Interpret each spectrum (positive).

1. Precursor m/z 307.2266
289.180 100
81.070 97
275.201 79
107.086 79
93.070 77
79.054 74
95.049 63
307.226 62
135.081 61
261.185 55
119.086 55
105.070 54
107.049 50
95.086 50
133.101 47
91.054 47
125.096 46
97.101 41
Ion formula C19H31O3+; adduct and structure open. Confidence 1.00. Eluted at 740 s.
Peak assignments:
  79.054 C6H7+
  81.070 C6H9+
  91.054 C7H7+
  93.070 C7H9+
  95.049 C6H7O+
  95.086 C7H11+
  97.101 C7H13+
  105.070 C8H9+
  107.049 C7H7O+
  107.086 C8H11+
  119.086 C9H11+
  125.096 C8H13O+
  133.101 C10H13+
  135.081 C9H11O+
  261.185 C17H25O2+ loss of C2H6O
  275.201 C18H27O2+ loss of CH4O
  307.226 C19H31O3+ precursor

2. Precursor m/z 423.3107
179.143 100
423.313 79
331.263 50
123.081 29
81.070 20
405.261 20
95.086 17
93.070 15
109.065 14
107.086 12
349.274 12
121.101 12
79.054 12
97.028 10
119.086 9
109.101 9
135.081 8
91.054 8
Likely formula C25H42O5 ([M+H]+, ion C25H43O5+). Confidence 0.83. Eluted at 740 s.
Ranked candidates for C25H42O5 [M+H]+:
  CCCCCc1oc(C=CCCCCCCCCC(=O)OCC(O)CO)c(C)c1C (in silico) 16%
  not listed 84%
Peak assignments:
  79.054 C6H7+
  81.070 C6H9+
  91.054 C7H7+
  93.070 C7H9+
  95.086 C7H11+
  97.028 C5H5O2+
  107.086 C8H11+
  109.065 C7H9O+
  109.101 C8H13+
  119.086 C9H11+
  121.101 C9H13+
  123.081 C8H11O+
  135.081 C9H11O+
  179.143 C12H19O+
  331.263 C22H35O2+ loss of C3H8O3
  349.274 C22H37O3+ loss of C3H6O2
  423.313 C25H43O5+ precursor

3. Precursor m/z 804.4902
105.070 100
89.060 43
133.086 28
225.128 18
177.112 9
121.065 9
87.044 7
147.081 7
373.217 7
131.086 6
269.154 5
Likely formula C44H66O12 ([M+NH4]+, ion C44H70NO12+). Confidence 0.71. Eluted at 741 s.
Peak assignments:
  87.044 C4H7O2+
  105.070 C8H9+
  121.065 C8H9O+
  131.086 C10H11+
  147.081 C10H11O+
  225.128 C16H17O+
  269.154 C18H21O2+
  373.217 C26H29O2+

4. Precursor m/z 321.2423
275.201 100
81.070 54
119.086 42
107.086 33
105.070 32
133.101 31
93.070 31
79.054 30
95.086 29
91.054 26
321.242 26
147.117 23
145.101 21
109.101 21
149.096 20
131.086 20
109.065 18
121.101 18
A weak lead: FA 18:4;O ethyl ester, C20H32O3, [M+H]+. Confidence 0.69. Eluted at 742 s.
Peak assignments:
  79.054 C6H7+
  81.070 C6H9+
  91.054 C7H7+
  93.070 C7H9+
  95.086 C7H11+
  105.070 C8H9+
  107.086 C8H11+
  109.065 C7H9O+
  109.101 C8H13+
  119.086 C9H11+
  121.101 C9H13+
  131.086 C10H11+
  133.101 C10H13+
  145.101 C11H13+
  147.117 C11H15+
  149.096 C10H13O+
  275.201 C18H27O2+ loss of C2H6O
  321.242 C20H33O3+ precursor

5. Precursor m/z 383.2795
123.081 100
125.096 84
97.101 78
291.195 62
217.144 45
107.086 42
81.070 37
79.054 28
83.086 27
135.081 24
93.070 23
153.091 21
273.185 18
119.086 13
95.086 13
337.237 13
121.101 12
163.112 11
Likely formula C22H38O5 ([M+H]+, ion C22H39O5+). Confidence 0.76. Eluted at 742 s.
Peak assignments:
  79.054 C6H7+
  81.070 C6H9+
  83.086 C6H11+
  93.070 C7H9+
  95.086 C7H11+
  97.101 C7H13+
  107.086 C8H11+
  119.086 C9H11+
  121.101 C9H13+
  123.081 C8H11O+
  125.096 C8H13O+
  135.081 C9H11O+
  153.091 C9H13O2+
  163.112 C11H15O+
  217.144 C11H21O4+
  337.237 C20H33O4+ loss of C2H6O

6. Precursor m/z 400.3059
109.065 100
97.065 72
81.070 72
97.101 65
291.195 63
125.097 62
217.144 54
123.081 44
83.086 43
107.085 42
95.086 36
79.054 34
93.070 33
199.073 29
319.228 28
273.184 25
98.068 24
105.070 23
Ion formula probably C22H42NO5+. Confidence 0.83. Eluted at 744 s.
Peak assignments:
  79.054 C6H7+
  81.070 C6H9+
  83.086 C6H11+
  93.070 C7H9+
  95.086 C7H11+
  97.065 C6H9O+
  97.101 C7H13+
  105.070 C8H9+
  107.085 C8H11+
  109.065 C7H9O+
  123.081 C8H11O+
  125.097 C8H13O+
  217.144 C11H21O4+
  319.228 C20H31O3+ loss of C2H11NO2

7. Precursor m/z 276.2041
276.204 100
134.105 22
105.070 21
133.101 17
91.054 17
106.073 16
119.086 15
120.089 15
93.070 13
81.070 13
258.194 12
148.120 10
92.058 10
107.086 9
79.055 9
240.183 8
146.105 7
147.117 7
Ion formula C18H27O2+; adduct and structure open. What was isolated is the M+1 isotope of that ion. Eluted at 746 s.

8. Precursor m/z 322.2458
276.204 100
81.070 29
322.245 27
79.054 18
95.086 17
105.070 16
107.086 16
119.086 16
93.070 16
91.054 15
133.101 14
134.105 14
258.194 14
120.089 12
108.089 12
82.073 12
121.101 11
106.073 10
Likely formula C20H32O3 ([M+H]+, ion C20H33O3+). What was isolated is the M+1 isotope of that ion. Confidence 0.71. Eluted at 747 s.

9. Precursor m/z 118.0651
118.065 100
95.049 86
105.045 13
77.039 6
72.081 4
Ion formula probably C8H8N+. Eluted at 748 s.

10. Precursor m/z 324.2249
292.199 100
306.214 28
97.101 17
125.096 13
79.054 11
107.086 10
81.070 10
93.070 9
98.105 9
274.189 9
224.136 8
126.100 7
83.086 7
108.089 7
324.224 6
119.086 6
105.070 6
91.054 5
Ion formula C19H31O4+; adduct and structure open. What was isolated is the M+1 isotope of that ion. Eluted at 749 s.

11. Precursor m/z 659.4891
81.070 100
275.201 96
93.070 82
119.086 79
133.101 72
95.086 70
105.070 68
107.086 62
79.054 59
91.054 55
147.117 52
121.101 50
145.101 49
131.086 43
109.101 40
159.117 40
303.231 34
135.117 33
Ranked ion formulas (unconfirmed): C40H67O7+ (100% of fragment height). The first would be C40H66O7 as [M+H]+. If C40H67O7+: main product ions: 303.231 C20H31O2+, 275.201 C18H27O2+, 159.117 C12H15+, 147.117 C11H15+, 145.101 C11H13+, 135.117 C10H15+, 133.101 C10H13+, 131.086 C10H11+, 121.101 C9H13+, 119.086 C9H11+, 109.101 C8H13+, 107.086 C8H11+, 105.070 C8H9+, 95.086 C7H11+, 93.070 C7H9+, 91.054 C7H7+, 81.070 C6H9+, 79.054 C6H7+. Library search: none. Eluted at 750 s.

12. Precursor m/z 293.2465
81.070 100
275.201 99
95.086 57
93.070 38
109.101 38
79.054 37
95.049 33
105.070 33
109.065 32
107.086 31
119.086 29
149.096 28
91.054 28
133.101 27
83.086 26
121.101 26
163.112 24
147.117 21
Ion formula probably C19H33O2+. This scan alone may not settle the call. Confidence 0.84. Eluted at 750 s.
Peak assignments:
  79.054 C6H7+
  81.070 C6H9+
  83.086 C6H11+
  91.054 C7H7+
  93.070 C7H9+
  95.049 C6H7O+
  95.086 C7H11+
  105.070 C8H9+
  107.086 C8H11+
  109.065 C7H9O+
  109.101 C8H13+
  119.086 C9H11+
  121.101 C9H13+
  133.101 C10H13+
  147.117 C11H15+
  149.096 C10H13O+
  163.112 C11H15O+

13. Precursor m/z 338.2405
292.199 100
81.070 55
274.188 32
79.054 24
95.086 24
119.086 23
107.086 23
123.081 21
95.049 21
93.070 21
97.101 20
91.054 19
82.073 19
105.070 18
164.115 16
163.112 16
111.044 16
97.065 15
Likely formula C20H32O4 ([M+H]+, ion C20H33O4+). What was isolated is the M+1 isotope of that ion. Confidence 0.75. Eluted at 751 s.

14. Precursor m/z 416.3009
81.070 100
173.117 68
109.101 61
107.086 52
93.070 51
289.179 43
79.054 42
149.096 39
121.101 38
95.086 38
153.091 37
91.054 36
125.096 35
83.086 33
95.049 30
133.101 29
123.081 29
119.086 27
Ion formula probably C22H42NO6+. This ion alone may not settle the call. Confidence 0.52. Eluted at 751 s.
Peak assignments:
  79.054 C6H7+
  81.070 C6H9+
  83.086 C6H11+
  91.054 C7H7+
  93.070 C7H9+
  95.049 C6H7O+
  95.086 C7H11+
  107.086 C8H11+
  109.101 C8H13+
  119.086 C9H11+
  121.101 C9H13+
  123.081 C8H11O+
  125.096 C8H13O+
  133.101 C10H13+
  149.096 C10H13O+
  153.091 C9H13O2+
  173.117 C9H17O3+

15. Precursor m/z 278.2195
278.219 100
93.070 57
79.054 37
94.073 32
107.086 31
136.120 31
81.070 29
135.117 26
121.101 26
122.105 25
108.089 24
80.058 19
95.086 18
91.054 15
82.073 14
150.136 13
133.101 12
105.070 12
Ion formula C18H29O2+; adduct and structure open. What was isolated is the M+1 isotope of that ion. Confidence 0.98. Eluted at 753 s.

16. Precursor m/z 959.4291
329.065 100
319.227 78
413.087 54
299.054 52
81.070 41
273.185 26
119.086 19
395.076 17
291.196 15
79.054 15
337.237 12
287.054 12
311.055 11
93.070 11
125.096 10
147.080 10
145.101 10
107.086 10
By mass alone: 145.101 C11H13+, 119.086 C9H11+, 107.086 C8H11+, 93.070 C7H9+, 81.070 C6H9+, 79.054 C6H7+. No formula scored well. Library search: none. Eluted at 755 s.

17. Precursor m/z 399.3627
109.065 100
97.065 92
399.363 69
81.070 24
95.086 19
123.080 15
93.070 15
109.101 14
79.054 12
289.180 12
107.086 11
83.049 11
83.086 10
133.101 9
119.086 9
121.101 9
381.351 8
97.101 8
Tentatively campest-4-en-3-one, CC(C)C(C)CCC(C)C1CCC2C3CCC4=CC(=O)CCC4(C)C3CCC12C (C28H46O, [M+H]+). Likely class: Steroids and steroid derivatives. Confidence 0.67. Eluted at 757 s.
Ranked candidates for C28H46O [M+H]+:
  campest-4-en-3-one, CC(C)C(C)CCC(C)C1CCC2C3CCC4=CC(=O)CCC4(C)C3CCC12C 67%
  CCC(C)CCCC(C)C1CCC2C3CCC4=CC(=O)CCC4(C)C3CCC12C 3%
  not listed 30%
Peak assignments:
  79.054 C6H7+
  81.070 C6H9+
  83.049 C5H7O+
  83.086 C6H11+
  93.070 C7H9+
  95.086 C7H11+
  97.065 C6H9O+
  97.101 C7H13+
  107.086 C8H11+
  109.065 C7H9O+
  109.101 C8H13+
  119.086 C9H11+
  121.101 C9H13+
  123.080 C8H11O+
  133.101 C10H13+
  381.351 C28H45+ loss of H2O
  399.363 C28H47O+ precursor

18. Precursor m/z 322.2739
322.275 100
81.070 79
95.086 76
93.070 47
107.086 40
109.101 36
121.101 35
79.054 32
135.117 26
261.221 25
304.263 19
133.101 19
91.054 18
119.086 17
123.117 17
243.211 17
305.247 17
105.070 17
A weak lead: NAE 18:3, C20H35NO2, [M+H]+. Confidence 0.58. Eluted at 758 s.
Peak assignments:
  79.054 C6H7+
  81.070 C6H9+
  91.054 C7H7+
  93.070 C7H9+
  95.086 C7H11+
  105.070 C8H9+
  107.086 C8H11+
  109.101 C8H13+
  119.086 C9H11+
  121.101 C9H13+
  123.117 C9H15+
  133.101 C10H13+
  135.117 C10H15+
  243.211 C18H27+ loss of C2H9NO2
  261.221 C18H29O+ loss of C2H7NO
  304.263 C20H34NO+ loss of H2O
  305.247 C20H33O2+ loss of NH3
  322.275 C20H36NO2+ precursor

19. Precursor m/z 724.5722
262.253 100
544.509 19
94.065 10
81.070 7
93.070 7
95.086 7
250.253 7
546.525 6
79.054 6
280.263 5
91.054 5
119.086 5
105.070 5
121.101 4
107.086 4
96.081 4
Likely the lipid HexCer 36:3;O2 (C42H77NO8, [M+H]+). Confidence 0.73. Eluted at 760 s.
Peak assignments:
  79.054 C6H7+
  81.070 C6H9+
  91.054 C7H7+
  93.070 C7H9+
  94.065 C6H8N+
  95.086 C7H11+
  96.081 C6H10N+
  105.070 C8H9+
  107.086 C8H11+
  119.086 C9H11+
  121.101 C9H13+
  250.253 C17H32N+
  262.253 C18H32N+
  280.263 C18H34NO+
  544.509 C36H66NO2+
  546.525 C36H68NO2+

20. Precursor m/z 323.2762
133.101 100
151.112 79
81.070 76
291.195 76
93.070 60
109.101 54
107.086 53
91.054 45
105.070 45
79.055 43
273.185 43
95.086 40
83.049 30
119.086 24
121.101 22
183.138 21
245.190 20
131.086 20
By mass alone: 121.101 C9H13+, 119.086 C9H11+, 109.101 C8H13+, 107.086 C8H11+, 105.070 C8H9+, 95.086 C7H11+, 93.070 C7H9+, 91.054 C7H7+, 83.049 C5H7O+, 81.070 C6H9+, 79.055 C6H7+. No formula scored well. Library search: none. Eluted at 762 s.

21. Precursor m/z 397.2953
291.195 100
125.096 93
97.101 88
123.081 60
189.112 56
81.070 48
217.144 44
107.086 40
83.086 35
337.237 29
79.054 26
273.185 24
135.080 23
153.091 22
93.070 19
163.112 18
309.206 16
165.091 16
Ion formula probably C23H41O5+. This ion alone may not settle the call. Confidence 0.74. Eluted at 763 s.
Peak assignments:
  79.054 C6H7+
  81.070 C6H9+
  83.086 C6H11+
  93.070 C7H9+
  97.101 C7H13+
  107.086 C8H11+
  123.081 C8H11O+
  125.096 C8H13O+
  135.080 C9H11O+
  153.091 C9H13O2+
  163.112 C11H15O+
  165.091 C10H13O2+
  189.112 C9H17O4+
  217.144 C11H21O4+
  309.206 C18H29O4+ loss of C5H12O
  337.237 C20H33O4+ loss of C3H8O

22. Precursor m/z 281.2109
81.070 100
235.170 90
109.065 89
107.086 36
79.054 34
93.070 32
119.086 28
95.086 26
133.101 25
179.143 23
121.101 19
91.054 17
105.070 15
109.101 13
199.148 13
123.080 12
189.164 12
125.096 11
Likely formula C17H28O3 ([M+H]+, ion C17H29O3+). Confidence 0.89. Eluted at 765 s.
Peak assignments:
  79.054 C6H7+
  81.070 C6H9+
  91.054 C7H7+
  93.070 C7H9+
  95.086 C7H11+
  105.070 C8H9+
  107.086 C8H11+
  109.065 C7H9O+
  109.101 C8H13+
  119.086 C9H11+
  121.101 C9H13+
  123.080 C8H11O+
  125.096 C8H13O+
  133.101 C10H13+
  179.143 C12H19O+
  189.164 C14H21+ loss of C3H8O3
  199.148 C15H19+ loss of C2H10O3
  235.170 C15H23O2+ loss of C2H6O

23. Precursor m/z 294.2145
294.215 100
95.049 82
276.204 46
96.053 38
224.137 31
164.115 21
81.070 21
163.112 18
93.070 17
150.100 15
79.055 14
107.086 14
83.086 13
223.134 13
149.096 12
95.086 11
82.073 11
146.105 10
A weak lead: FA 16:4;O ethyl ester, C18H28O3, [M+H]+. What was isolated is the M+1 isotope of that ion. Confidence 0.71. Eluted at 766 s.

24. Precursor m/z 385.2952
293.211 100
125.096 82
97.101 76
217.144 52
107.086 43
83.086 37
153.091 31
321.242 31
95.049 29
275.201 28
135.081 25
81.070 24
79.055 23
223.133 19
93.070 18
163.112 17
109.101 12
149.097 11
Ion formula probably C22H41O5+. Confidence 0.66. Eluted at 767 s.
Peak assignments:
  79.055 C6H7+
  81.070 C6H9+
  83.086 C6H11+
  93.070 C7H9+
  95.049 C6H7O+
  97.101 C7H13+
  107.086 C8H11+
  109.101 C8H13+
  125.096 C8H13O+
  135.081 C9H11O+
  149.097 C10H13O+
  153.091 C9H13O2+
  163.112 C11H15O+
  217.144 C11H21O4+
  321.242 C20H33O3+ loss of C2H8O2

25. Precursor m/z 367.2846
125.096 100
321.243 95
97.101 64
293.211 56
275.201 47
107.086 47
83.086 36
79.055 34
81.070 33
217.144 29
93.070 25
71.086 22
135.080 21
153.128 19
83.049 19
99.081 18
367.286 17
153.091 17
Likely formula C22H38O4 ([M+H]+, ion C22H39O4+). Likely class: Fatty Acyls. Confidence 0.71. Eluted at 767 s.
Peak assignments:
  71.086 C5H11+
  79.055 C6H7+
  81.070 C6H9+
  83.049 C5H7O+
  83.086 C6H11+
  93.070 C7H9+
  97.101 C7H13+
  99.081 C6H11O+
  107.086 C8H11+
  125.096 C8H13O+
  135.080 C9H11O+
  153.091 C9H13O2+
  153.128 C10H17O+
  217.144 C11H21O4+
  293.211 C18H29O3+ loss of C4H10O
  321.243 C20H33O3+ loss of C2H6O
  367.286 C22H39O4+ precursor

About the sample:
Organism listed for the study: Solanum lycopersicum
Mass spectrometer: Q Exactive
Study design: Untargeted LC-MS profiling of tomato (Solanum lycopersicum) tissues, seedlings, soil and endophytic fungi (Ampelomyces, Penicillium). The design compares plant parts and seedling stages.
Extract: methanol-water (1:1)
Material: soil
Method: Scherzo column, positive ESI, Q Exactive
Title: Tomato Endophyte Positive Mode
Repository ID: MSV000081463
